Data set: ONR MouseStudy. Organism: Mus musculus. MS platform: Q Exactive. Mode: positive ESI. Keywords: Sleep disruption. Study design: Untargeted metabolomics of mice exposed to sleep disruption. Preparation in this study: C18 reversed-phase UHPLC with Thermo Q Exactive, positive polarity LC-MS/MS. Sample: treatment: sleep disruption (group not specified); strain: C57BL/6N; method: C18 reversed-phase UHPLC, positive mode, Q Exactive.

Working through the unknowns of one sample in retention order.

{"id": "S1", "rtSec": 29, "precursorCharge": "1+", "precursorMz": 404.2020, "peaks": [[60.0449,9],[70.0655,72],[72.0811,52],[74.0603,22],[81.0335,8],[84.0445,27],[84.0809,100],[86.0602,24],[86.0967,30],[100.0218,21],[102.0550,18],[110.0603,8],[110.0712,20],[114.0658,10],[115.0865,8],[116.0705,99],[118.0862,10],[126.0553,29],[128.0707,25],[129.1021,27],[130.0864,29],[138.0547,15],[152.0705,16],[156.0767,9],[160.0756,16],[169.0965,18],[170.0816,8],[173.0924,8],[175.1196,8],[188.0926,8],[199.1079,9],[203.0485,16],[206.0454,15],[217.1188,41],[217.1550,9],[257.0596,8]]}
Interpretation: Low-mass fragments fit 126.0553 C6H8NO2+, 118.0862 C5H12NO2+, 116.0705 C5H10NO2+, 115.0865 C5H11N2O+, 102.0550 C4H8NO2+, 86.0967 C5H12N+, 86.0602 C4H8NO+, 84.0809 C5H10N+, 84.0445 C4H6NO+, 74.0603 C3H8NO+, 72.0811 C4H10N+, 70.0655 C4H8N+, 60.0449 C2H6NO+. Often a marker: 86.0967 (leucine or isoleucine immonium), 84.0809 (lysine or pipecolate immonium), 84.0445 (glutamate or glutamine fragment); isomers are possible. Formula candidates: C17H30N3O8+ (96% of fragment height).

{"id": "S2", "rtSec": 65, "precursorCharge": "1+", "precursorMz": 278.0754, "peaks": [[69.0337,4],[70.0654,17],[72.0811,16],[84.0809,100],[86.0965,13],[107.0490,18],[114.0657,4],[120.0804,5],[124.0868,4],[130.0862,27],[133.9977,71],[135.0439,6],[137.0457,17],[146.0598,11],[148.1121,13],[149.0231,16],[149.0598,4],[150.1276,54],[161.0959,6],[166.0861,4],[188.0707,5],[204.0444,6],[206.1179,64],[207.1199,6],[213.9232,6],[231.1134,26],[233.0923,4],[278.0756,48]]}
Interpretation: Low-mass fragments fit 120.0804 C8H10N+, 84.0809 C5H10N+, 72.0811 C4H10N+, 70.0654 C4H8N+. Often a marker: 84.0809 (lysine or pipecolate immonium), 70.0654 (proline immonium); isomers are possible.

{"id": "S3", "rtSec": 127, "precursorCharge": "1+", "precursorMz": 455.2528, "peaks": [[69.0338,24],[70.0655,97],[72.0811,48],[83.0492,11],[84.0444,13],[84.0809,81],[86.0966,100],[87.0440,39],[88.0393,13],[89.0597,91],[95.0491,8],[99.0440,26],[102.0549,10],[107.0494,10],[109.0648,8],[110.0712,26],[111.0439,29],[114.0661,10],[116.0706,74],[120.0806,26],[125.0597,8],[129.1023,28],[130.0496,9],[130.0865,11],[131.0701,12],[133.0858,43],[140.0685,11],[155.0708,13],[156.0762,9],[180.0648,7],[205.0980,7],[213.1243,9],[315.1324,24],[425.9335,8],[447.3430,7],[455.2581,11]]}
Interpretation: Low-mass fragments fit 156.0762 C6H10N3O2+, 155.0708 C8H11O3+, 130.0496 C5H8NO3+, 120.0806 C8H10N+, 116.0706 C5H10NO2+, 102.0549 C4H8NO2+, 89.0597 C4H9O2+, 88.0393 C3H6NO2+, 87.0440 C4H7O2+, 86.0966 C5H12N+, 84.0809 C5H10N+, 84.0444 C4H6NO+, 72.0811 C4H10N+, 70.0655 C4H8N+. Often a marker: 120.0806 (phenylalanine immonium), 89.0597 (polyethylene glycol unit), 86.0966 (leucine or isoleucine immonium); isomers are possible.

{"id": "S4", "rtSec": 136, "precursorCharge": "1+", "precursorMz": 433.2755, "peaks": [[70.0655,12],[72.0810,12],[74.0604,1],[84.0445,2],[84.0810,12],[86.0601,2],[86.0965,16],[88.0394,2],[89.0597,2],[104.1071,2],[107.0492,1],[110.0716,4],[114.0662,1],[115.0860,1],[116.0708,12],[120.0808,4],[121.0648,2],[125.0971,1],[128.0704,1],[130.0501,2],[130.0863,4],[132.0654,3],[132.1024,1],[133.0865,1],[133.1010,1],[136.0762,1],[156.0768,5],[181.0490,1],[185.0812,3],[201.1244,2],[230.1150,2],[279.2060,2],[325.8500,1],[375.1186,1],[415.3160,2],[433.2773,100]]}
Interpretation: Low-mass fragments fit 136.0762 C8H10NO+, 133.1010 C10H13+, 133.0865 C6H13O3+, 132.1024 C6H14NO2+, 132.0654 C5H10NO3+, 130.0501 C5H8NO3+, 125.0971 C8H13O+, 120.0808 C8H10N+, 116.0708 C5H10NO2+, 115.0860 C5H11N2O+, 104.1071 C5H14NO+, 89.0597 C4H9O2+, 88.0394 C3H6NO2+, 86.0965 C5H12N+, 86.0601 C4H8NO+, 84.0810 C5H10N+, 84.0445 C4H6NO+, 74.0604 C3H8NO+, 72.0810 C4H10N+, 70.0655 C4H8N+. Often a marker: 120.0808 (phenylalanine immonium), 86.0965 (leucine or isoleucine immonium), 84.0810 (lysine or pipecolate immonium); isomers are possible.

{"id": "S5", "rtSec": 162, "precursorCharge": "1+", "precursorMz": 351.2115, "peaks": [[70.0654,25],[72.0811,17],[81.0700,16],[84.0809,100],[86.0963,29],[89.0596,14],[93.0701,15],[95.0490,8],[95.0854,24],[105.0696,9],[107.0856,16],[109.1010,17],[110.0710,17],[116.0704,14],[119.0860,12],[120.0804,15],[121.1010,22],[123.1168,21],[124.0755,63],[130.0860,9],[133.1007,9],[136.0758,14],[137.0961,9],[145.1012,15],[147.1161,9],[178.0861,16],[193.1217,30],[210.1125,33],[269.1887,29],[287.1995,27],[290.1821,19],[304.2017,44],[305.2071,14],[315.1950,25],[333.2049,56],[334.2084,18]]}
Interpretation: Low-mass fragments fit 145.1012 C11H13+, 133.1007 C10H13+, 123.1168 C9H15+, 120.0804 C8H10N+, 119.0860 C9H11+, 116.0704 C5H10NO2+, 109.1010 C8H13+, 107.0856 C8H11+, 105.0696 C8H9+, 95.0854 C7H11+, 93.0701 C7H9+, 89.0596 C4H9O2+, 86.0963 C5H12N+, 84.0809 C5H10N+, 81.0700 C6H9+, 72.0811 C4H10N+, 70.0654 C4H8N+. Often a marker: 86.0963 (leucine or isoleucine immonium), 84.0809 (lysine or pipecolate immonium), 70.0654 (proline immonium); isomers are possible.

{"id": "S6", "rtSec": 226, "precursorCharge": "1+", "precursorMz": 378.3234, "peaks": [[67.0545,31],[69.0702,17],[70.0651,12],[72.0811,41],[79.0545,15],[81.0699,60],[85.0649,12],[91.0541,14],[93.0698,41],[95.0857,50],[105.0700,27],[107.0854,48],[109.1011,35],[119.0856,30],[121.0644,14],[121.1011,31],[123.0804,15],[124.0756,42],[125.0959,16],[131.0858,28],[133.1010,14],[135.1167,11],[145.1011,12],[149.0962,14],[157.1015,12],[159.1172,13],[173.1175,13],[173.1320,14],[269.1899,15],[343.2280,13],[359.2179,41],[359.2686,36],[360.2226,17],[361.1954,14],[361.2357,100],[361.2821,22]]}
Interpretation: Low-mass fragments fit 173.1320 C13H17+, 159.1172 C12H15+, 157.1015 C12H13+, 145.1011 C11H13+, 135.1167 C10H15+, 133.1010 C10H13+, 131.0858 C10H11+, 119.0856 C9H11+, 109.1011 C8H13+, 107.0854 C8H11+, 105.0700 C8H9+, 95.0857 C7H11+, 93.0698 C7H9+, 91.0541 C7H7+, 81.0699 C6H9+, 79.0545 C6H7+, 72.0811 C4H10N+, 70.0651 C4H8N+, 69.0702 C5H9+, 67.0545 C5H7+.

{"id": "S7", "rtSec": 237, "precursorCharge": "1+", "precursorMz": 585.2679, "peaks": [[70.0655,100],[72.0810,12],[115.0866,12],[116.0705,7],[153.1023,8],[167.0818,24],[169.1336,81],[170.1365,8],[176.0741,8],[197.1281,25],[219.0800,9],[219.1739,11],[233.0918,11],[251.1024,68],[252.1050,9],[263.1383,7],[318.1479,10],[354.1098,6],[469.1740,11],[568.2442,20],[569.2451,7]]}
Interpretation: Losses from the precursor: NH3 to 568.2442. Low-mass fragments fit 116.0705 C5H10NO2+, 115.0866 C5H11N2O+, 72.0810 C4H10N+, 70.0655 C4H8N+. Often a marker: 70.0655 (proline immonium); isomers are possible. Formula candidates: C33H37N4O6+ (90% of fragment height).

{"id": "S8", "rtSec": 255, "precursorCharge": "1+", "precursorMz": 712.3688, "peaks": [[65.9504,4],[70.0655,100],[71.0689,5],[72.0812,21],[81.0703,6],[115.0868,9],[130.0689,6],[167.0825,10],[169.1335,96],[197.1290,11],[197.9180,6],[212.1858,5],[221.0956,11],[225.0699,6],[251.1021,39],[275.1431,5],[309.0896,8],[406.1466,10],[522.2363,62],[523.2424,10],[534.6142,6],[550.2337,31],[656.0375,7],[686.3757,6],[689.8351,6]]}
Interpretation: Low-mass fragments fit 115.0868 C5H11N2O+, 81.0703 C6H9+, 72.0812 C4H10N+, 70.0655 C4H8N+. Often a marker: 70.0655 (proline immonium); isomers are possible.
